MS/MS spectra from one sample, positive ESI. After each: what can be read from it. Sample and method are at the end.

{"SpectrumId": "S1", "SelectedIonMz": 569.1868, "Ce": 27.5, "mz": [56.0503,61.0114,84.0814,86.0970,104.0531,107.0495,120.0811,129.1024,149.0745,217.0500,247.0599,260.1061,271.0601,301.0703,313.0710,353.1030,383.1118,395.1106,401.1242,407.1142,413.1217,419.1126,431.1333,437.1216,449.1228,455.1355,467.1335,515.1551], "intensity": [6,5,7,4,13,100,6,6,5,4,6,5,6,4,5,5,7,5,11,7,6,6,7,8,8,6,8,5], "assignment": ["","","","","","C7H7O+","","","","C12H9O4+","C13H11O5+","","C15H11O5+","C16H13O6+","C17H13O6+","","","","C21H21O8+","C23H19O7+","","C24H19O7+","C22H23O9+","","C25H21O8+","C24H23O9+","C25H23O9+","C26H27O11+ (3 H2O lost)"]}
Result: C26H33O14+; most likely C26H32O14 as [M+H]+. No structure assigned.

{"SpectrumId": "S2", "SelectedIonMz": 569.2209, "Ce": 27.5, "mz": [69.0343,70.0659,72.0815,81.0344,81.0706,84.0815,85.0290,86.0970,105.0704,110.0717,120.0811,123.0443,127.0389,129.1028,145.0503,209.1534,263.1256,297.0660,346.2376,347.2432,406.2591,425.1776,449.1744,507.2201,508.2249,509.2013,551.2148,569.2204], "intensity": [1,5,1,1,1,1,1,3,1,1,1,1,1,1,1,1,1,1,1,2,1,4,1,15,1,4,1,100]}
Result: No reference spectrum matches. Formula: undetermined. Neutral losses: C2H4O2 to 509.2013. Low-mass fragments fit 129.1028 C6H13N2O+, 127.0389 C6H7O3+, 120.0811 C8H10N+, 110.0717 C5H8N3+, 86.0970 C5H12N+, 85.0290 C4H5O2+. Possible markers: 86.0970 (leucine or isoleucine immonium).

{"SpectrumId": "S3", "SelectedIonMz": 569.2932, "Ce": 27.5, "mz": [185.0425,201.0378,203.0533,259.0791,331.1001,407.2412,457.2046,471.2191,487.2140,569.2930], "intensity": [1,1,1,1,1,2,2,1,1,100], "assignment": ["C6H10NaO5+","C6H10NaO6+","C6H12NaO6+","C9H16NaO7+","C12H20NaO9+","C21H36NaO6+","C20H34NaO10+","C21H36NaO10+ (C6H10O lost)","C21H36NaO11+ (C6H10 lost)","precursor"]}
Result: C27H46NaO11+; most likely C27H46O11 as [M+Na]+. No structure assigned.

{"SpectrumId": "S4", "SelectedIonMz": 570.2548, "Ce": 27.5, "mz": [69.0344,72.0812,85.0291,96.0813,123.0438,129.0698,131.0855,137.0591,141.0696,157.0650,158.0727,159.0801,169.0648,174.0675,175.0754,186.0671,189.0910,191.1064,201.0909,219.1015,220.1048,237.1126,330.2420,348.2540,390.2637,408.2726,552.3159,553.1298], "intensity": [1,2,1,1,1,5,6,1,4,5,2,5,2,11,3,3,22,2,9,100,2,2,2,1,1,2,3,1], "assignment": ["","","","","","C10H9+","C10H11+","","","C11H9O+","","C11H11O+","","C11H10O2+•","","","C12H13O2+","","C13H13O2+","C13H15O3+","","","","","","","",""]}
Result: Tentatively 5'-Methoxyisolariciresinol 3alpha-O-beta-glucopyranoside, COc1cc2c(cc1O)C(c1cc(OC)c(O)c(OC)c1)C(COC1OC(CO)C(O)C(O)C1O)C(CO)C2 or a related isomer (C27H36O12, [M+NH4]+).
Possible structures for C27H36O12 [M+NH4]+ (probability): 5'-Methoxyisolariciresinol 3alpha-O-beta-glucopyranoside, COc1cc2c(cc1O)C(c1cc(OC)c(O)c(OC)c1)C(COC1OC(CO)C(O)C(O)C1O)C(CO)C2 17%; Lyoniside, COc1cc(C2c3c(cc(OC)c(O)c3OC)CC(CO)C2COC2OCC(O)C(O)C2O)cc(OC)c1O 13%; other 70%

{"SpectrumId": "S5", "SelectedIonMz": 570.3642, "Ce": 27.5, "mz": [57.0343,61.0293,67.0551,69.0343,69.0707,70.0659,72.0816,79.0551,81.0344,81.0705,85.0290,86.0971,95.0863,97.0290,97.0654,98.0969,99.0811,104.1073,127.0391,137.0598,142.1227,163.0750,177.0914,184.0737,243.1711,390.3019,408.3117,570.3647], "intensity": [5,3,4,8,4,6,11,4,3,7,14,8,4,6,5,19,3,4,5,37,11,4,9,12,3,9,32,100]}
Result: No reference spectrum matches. Tentative formulas, best first: C30H52NO9+ (score 0.69, explains 71%). If C30H52NO9+: fragment formulas: 408.3117 C24H42NO4+, 390.3019 C24H40NO3+, 177.0914 C11H13O2+, 163.0750 C10H11O2+, 142.1227 C8H16NO+, 137.0598 C8H9O2+, 127.0391 C6H7O3+, 104.1073 C5H14NO+, 99.0811 C6H11O+, 98.0969 C6H12N+, 97.0654 C6H9O+, 97.0290 C5H5O2+, 95.0863 C7H11+, 86.0971 C5H12N+, 85.0290 C4H5O2+, 81.0705 C6H9+, 81.0344 C5H5O+, 79.0551 C6H7+, 72.0816 C4H10N+, 70.0659 C4H8N+, 69.0707 C5H9+, 69.0343 C4H5O+, 67.0551 C5H7+, 61.0293 C2H5O2+, 57.0343 C3H5O+. Neutral losses: C6H10O5 to 408.3117, C6H12O6 to 390.3019.

{"SpectrumId": "S6", "SelectedIonMz": 570.4578, "Ce": 27.5, "mz": [55.0551,57.0708,67.0550,69.0707,71.0863,73.0655,83.0862,85.1018,87.0447,89.0603,99.1172,111.1172,113.1328,117.0914,127.1483,133.0860,160.1119,177.1121,178.1235,221.1381,258.0888,271.2640,283.1754,315.2898,327.2018,371.2278,553.4303,570.4536], "intensity": [3,60,3,8,49,7,5,34,5,100,6,4,6,7,3,66,5,28,5,8,3,5,4,7,3,14,21,8], "assignment": ["","C4H9+","","C5H9+","C5H11+","C4H9O+","C6H11+","C6H13+","C4H7O2+","C4H9O2+","C7H15+","C8H15+","C8H17+","C6H13O2+","","C6H13O3+","C11H14N+","C8H17O4+","C11H16NO+","C10H21O5+","","C17H35O2+","","","","C16H35O9+","C29H61O9+ (NH3 lost)","precursor"]}
Result: Tentatively CCCCCCCCCCCCCOCCOCCOCCOCCOCCOCCOCCOCCO or a related isomer (C29H60O9, [M+NH4]+).
Possible structures for C29H60O9 [M+NH4]+ (probability): CCCCCCCCCCCCCOCCOCCOCCOCCOCCOCCOCCOCCO 41%; CC(C)CCCCCCCCCCOCCOCCOCCOCCOCCOCCOCCOCCO 10%; other 49%

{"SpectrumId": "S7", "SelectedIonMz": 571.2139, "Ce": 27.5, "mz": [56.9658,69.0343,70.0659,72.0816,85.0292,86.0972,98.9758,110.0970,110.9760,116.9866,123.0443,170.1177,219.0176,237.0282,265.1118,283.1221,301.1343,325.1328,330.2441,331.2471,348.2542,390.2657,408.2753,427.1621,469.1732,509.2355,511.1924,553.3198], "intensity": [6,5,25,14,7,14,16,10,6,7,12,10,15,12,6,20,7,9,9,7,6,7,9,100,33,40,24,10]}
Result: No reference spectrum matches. Formula: undetermined. Neutral losses: C2H4O2 to 511.1924. Low-mass fragments fit 170.1177 C9H16NO2+, 123.0443 C7H7O2+, 110.0970 C7H12N+.

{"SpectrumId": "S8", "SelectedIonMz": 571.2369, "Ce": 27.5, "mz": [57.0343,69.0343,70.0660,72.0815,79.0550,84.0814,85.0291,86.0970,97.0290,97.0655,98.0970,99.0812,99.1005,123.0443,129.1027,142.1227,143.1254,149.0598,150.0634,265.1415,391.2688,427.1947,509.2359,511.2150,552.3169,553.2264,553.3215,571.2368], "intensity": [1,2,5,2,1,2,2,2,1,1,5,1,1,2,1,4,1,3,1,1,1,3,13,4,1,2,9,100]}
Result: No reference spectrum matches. Formula: undetermined. Neutral losses: H2O to 553.2264, C2H4O2 to 511.2150. Low-mass fragments fit 142.1227 C8H16NO+, 129.1027 C6H13N2O+, 123.0443 C7H7O2+, 98.0970 C6H12N+, 97.0290 C5H5O2+, 86.0970 C5H12N+, 84.0814 C5H10N+. Possible markers: 86.0970 (leucine or isoleucine immonium).

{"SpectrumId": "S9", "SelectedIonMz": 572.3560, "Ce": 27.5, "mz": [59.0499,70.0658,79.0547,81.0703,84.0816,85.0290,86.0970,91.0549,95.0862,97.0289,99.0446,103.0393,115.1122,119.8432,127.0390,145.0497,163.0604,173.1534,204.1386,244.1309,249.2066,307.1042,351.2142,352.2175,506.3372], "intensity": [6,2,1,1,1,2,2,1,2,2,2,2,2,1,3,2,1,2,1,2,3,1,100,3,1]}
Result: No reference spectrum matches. Tentative formulas, best first: C31H51NNaO7+ (score 0.24, explains 83%).

{"SpectrumId": "S10", "SelectedIonMz": 572.4371, "Ce": 27.5, "mz": [57.0708,67.0551,69.0706,71.0863,73.0655,81.0706,83.0863,85.1018,87.0447,89.0603,95.0862,97.1015,99.1173,109.1015,117.0914,130.0865,131.0708,133.0861,141.1640,177.1121,185.1899,221.1385,226.2168,229.2159,273.2425,415.2529,555.4095,572.4377], "intensity": [27,4,3,24,6,3,5,25,6,100,2,2,3,3,7,3,2,51,5,23,6,5,2,12,7,4,12,4], "assignment": ["C4H9+","C5H7+","","C5H11+","C4H9O+","","C6H11+","C6H13+","C4H7O2+","C4H9O2+","","","","","C6H13O2+","","","C6H13O3+","C10H21+","C8H17O4+","C12H25O+","C10H21O5+","","C14H29O2+","C16H33O3+","C18H39O10+","C28H59O10+ (NH3 lost)","precursor"]}
Result: Tentatively CCCCCCCCCCOCCOCCOCCOCCOCCOCCOCCOCCOCCO or a related isomer (C28H58O10, [M+NH4]+).
Possible structures for C28H58O10 [M+NH4]+ (probability): CCCCCCCCCCOCCOCCOCCOCCOCCOCCOCCOCCOCCO 53%; CC(C)CCCCCCCOCCOCCOCCOCCOCCOCCOCCOCCOCCO 4%; other 43%

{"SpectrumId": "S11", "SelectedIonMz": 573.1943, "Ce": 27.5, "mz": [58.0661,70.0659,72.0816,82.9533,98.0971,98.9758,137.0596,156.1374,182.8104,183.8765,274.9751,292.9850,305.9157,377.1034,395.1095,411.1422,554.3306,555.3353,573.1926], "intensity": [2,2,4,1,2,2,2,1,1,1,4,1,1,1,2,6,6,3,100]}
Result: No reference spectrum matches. Formula: undetermined. Neutral losses: C6H10O5 to 411.1422. Low-mass fragments fit 98.0971 C6H12N+.

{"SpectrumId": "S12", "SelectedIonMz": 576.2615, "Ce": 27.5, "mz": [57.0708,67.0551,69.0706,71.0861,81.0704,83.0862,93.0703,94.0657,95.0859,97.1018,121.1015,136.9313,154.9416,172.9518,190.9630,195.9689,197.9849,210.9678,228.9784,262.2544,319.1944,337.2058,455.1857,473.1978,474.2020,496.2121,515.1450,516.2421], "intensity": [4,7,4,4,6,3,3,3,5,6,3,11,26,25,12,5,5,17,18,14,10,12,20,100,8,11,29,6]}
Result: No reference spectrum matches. Formula: undetermined. Low-mass fragments fit 97.1018 C7H13+, 95.0859 C7H11+, 81.0704 C6H9+.

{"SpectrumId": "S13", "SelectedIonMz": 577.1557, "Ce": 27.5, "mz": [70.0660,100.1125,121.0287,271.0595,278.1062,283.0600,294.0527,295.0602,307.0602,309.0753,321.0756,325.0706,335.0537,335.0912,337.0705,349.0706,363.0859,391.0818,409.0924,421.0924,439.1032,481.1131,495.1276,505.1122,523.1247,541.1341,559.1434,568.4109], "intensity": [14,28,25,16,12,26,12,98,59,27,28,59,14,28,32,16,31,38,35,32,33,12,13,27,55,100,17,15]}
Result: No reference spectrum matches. Formula: undetermined. Neutral losses: 2 H2O to 541.1341, 3 H2O to 523.1247. Low-mass fragments fit 100.1125 C6H14N+.

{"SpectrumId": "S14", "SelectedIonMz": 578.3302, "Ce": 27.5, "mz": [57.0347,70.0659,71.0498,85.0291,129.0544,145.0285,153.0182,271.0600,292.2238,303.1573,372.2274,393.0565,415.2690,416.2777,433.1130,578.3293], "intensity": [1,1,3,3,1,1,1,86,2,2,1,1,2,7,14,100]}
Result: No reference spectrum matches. Tentative formulas, best first: C24H53NO12P+ (score 0.35, explains 69%); C29H49NNaO9+ (score 0.30, explains 69%).

{"SpectrumId": "S15", "SelectedIonMz": 580.3333, "Ce": 27.5, "mz": [55.0551,67.0550,69.0707,79.0550,81.0343,81.0706,83.0862,85.0290,91.0547,93.0704,95.0498,95.0861,97.0653,97.1019,105.0703,107.0859,109.1014,119.0857,121.1014,123.0805,125.0964,127.0390,131.0858,269.1741,273.1848,291.1955,365.2322,383.2427], "intensity": [20,42,30,38,23,67,20,17,24,33,15,18,31,16,24,31,15,28,17,17,19,22,15,17,36,63,100,58], "assignment": ["C4H7+","C5H7+","C5H9+","C6H7+","C5H5O+","C6H9+","C6H11+","C4H5O2+","C7H7+","C7H9+","C6H7O+","C7H11+","C6H9O+","C7H13+","C8H9+","C8H11+","C8H13+","C9H11+","C9H13+","C8H11O+","C8H13O+","C6H7O3+","C10H11+","C15H25O4+","C18H25O2+","C18H27O3+","","C21H35O6+"]}
Result: C27H50NO12+; most likely C27H46O12 as [M+NH4]+. No structure assigned.

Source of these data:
Study organism: Pinellia ternata
Instrument: Q Exactive
Data set: Reference metabolome of Pinellia ternata, several tissues, redundant spectra removed
